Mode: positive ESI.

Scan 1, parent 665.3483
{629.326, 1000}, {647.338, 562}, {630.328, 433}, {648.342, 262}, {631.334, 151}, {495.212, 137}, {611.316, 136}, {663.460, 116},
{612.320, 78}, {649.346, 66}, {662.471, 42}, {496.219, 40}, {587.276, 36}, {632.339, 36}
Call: Mass differences fit H2O to 647.338, 2 H2O to 629.326, 3 H2O to 611.316. RT = 372 s

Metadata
Source: Tricholoma pardinum
Mass spectrometer: impact HD
Sample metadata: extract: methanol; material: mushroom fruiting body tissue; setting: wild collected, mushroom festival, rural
Title: Mount Pisgah Mushrooms 2019 Samples
